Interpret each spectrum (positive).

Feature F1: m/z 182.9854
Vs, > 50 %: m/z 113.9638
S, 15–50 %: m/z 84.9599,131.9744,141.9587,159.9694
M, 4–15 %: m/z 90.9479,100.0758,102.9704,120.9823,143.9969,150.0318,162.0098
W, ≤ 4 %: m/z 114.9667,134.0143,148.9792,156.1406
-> Likely inorganic or metal-containing ion. Retention time: 4.5 min.

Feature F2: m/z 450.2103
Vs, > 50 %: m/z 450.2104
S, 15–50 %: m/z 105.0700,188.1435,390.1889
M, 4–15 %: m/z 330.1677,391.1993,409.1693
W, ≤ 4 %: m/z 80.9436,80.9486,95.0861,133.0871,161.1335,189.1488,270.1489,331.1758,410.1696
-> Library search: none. Formula candidates: C21H33NNaO8+ (85% of fragment height). Neutral losses: C2H4O2 to 390.1889. By mass alone: 105.0700 C8H9+. Retention time: 4.5 min.

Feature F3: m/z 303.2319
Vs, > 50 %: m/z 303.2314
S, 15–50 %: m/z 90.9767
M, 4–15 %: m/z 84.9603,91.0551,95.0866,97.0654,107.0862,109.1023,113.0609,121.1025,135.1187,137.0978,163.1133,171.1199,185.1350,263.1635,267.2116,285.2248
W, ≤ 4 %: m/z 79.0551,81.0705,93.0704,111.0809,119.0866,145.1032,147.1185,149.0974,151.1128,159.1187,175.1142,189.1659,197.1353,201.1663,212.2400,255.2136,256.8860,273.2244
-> The ion is C20H31O2+. Retention time: 4.5 min.

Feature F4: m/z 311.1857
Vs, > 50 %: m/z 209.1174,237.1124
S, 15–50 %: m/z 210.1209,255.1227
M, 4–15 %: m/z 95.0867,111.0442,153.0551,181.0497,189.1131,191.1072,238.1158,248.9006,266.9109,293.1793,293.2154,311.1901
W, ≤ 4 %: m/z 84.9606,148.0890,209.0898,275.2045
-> Ion C17H27O5+, likely [M+H]+ of C17H26O5; structure open. Retention time: 4.6 min.
Peak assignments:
- 111.0442 C6H7O2+
- 153.0551 C8H9O3+ (loss of C9H18O2)
- 181.0497 C9H9O4+ (loss of C8H18O)
- 189.1131 C9H17O4+ (loss of C8H10O)
- 191.1072 C12H15O2+ (loss of C5H12O3)
- 209.1174 C12H17O3+ (loss of C5H10O2)
- 237.1124 C13H17O4+ (loss of C4H10O)
- 255.1227 C13H19O5+ (loss of C4H8)

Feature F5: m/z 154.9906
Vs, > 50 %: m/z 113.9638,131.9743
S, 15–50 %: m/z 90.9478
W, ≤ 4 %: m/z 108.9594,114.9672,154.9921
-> Likely inorganic or metal-containing ion. Retention time: 4.6 min.

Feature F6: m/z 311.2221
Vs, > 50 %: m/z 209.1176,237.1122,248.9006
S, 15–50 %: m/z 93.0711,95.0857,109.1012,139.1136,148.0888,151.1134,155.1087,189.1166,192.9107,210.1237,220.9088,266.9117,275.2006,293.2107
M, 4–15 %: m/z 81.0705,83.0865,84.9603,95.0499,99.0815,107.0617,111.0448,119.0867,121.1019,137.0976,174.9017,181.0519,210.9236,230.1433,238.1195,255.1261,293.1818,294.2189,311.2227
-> The ion is C18H31O4+. Retention time: 4.6 min.

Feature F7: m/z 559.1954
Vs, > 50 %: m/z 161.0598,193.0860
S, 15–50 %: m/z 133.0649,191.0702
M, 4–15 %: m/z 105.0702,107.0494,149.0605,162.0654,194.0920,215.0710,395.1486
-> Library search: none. No confident formula. By mass alone: 107.0494 C7H7O+, 105.0702 C8H9+. Retention time: 4.6 min.

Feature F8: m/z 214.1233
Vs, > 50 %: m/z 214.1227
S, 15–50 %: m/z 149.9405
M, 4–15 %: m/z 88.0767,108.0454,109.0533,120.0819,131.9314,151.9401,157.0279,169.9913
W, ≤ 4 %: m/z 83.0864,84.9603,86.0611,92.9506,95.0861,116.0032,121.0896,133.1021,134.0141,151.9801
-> Ion C14H16NO+, likely [M+H]+ of C14H15NO; structure open. Retention time: 4.6 min.

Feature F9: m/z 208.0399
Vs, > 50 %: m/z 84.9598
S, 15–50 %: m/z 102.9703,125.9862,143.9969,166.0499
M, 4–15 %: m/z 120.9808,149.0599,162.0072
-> Likely calcium adduct ion: CaC7H10N3O2+. Retention time: 4.7 min.

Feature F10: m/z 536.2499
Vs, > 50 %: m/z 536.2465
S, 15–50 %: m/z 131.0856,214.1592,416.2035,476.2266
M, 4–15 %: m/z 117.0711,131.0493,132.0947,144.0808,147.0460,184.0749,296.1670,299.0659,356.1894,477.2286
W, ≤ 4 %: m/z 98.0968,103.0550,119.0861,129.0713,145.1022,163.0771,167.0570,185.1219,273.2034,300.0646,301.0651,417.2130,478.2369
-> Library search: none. No confident formula. Neutral losses: C2H4O2 to 476.2266. By mass alone: 144.0808 C10H10N+, 131.0856 C10H11+, 103.0550 C8H7+, 98.0968 C6H12N+. Retention time: 4.7 min.

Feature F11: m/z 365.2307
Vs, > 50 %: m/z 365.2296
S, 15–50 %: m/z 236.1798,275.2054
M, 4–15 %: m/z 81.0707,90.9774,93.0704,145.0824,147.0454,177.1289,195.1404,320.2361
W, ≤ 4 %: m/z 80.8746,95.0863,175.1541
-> The ion is C19H34NaO5+. This ion alone may not settle the call. Retention time: 4.7 min.

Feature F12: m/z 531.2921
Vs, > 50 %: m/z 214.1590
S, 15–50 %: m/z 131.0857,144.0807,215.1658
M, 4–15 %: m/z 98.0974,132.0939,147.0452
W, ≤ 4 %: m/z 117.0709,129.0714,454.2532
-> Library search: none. No confident formula. By mass alone: 144.0807 C10H10N+, 131.0857 C10H11+, 98.0974 C6H12N+. Retention time: 4.7 min.

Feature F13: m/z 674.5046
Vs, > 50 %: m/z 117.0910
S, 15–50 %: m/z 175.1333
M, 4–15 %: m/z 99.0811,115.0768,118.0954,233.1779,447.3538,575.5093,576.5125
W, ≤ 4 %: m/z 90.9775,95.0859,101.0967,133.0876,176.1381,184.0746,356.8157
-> Tentatively PPG (11), CC(O)COC(C)COC(C)COC(C)COC(C)COC(C)COC(C)COC(C)COC(C)COC(C)COC(C)CO (C33H68O12, [M+NH4]+). Likely class: Organooxygen compounds. Retention time: 4.7 min.
Chance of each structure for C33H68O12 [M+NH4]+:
- 0.69 PPG (11), CC(O)COC(C)COC(C)COC(C)COC(C)COC(C)COC(C)COC(C)COC(C)COC(C)COC(C)CO
- 0.31 something else
Peak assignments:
- 99.0811 C6H11O+
- 117.0910 C6H13O2+
- 175.1333 C9H19O3+
- 233.1779 C15H23NO+•

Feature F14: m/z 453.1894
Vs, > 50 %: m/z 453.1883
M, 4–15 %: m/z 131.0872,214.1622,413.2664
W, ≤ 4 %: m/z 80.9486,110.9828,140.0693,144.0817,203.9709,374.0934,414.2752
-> The ion is C24H30NaO7+. This ion alone may not settle the call. Retention time: 4.8 min.

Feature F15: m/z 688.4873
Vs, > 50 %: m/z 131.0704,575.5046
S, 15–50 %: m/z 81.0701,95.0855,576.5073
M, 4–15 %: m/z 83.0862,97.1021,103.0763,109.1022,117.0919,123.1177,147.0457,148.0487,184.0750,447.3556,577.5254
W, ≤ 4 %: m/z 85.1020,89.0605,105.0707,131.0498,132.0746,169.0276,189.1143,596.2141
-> Ion C33H70NO13+, likely [M+NH4]+ of C33H66O13; structure open. A better scan would help confirm this. Retention time: 4.8 min.
Chance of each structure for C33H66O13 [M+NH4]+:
- 0.10 CC(O)COC(C)COC(C)COC(C)COC(C)COC(C)COC(C)COC(C)COC(C)COC(C)COC(C)C(=O)O (in silico)
- 0.05 CC(O)COC(C)COC(C)COC(C)COC(C)COC(C)COC(C)COC(C)COC(C)COC(C)COCCC(=O)O
- 0.85 something else
Peak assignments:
- 81.0701 C6H9+
- 83.0862 C6H11+
- 95.0855 C7H11+
- 97.1021 C7H13+
- 103.0763 C5H11O2+
- 109.1022 C8H13+
- 117.0919 C6H13O2+
- 123.1177 C9H15+
- 131.0704 C6H11O3+
- 184.0750 C12H10NO+

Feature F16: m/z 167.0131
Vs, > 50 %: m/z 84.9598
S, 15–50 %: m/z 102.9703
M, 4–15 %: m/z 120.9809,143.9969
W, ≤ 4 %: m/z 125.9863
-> Likely calcium adduct ion: CaC5H7N2O2+. Retention time: 4.8 min.

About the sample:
Species: Zea mays
Acquired on: Q-Exactive
Preparation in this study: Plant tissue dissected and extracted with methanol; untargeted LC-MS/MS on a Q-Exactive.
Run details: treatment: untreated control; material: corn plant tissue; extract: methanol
Data set: Corn-Bacillus Interaction V
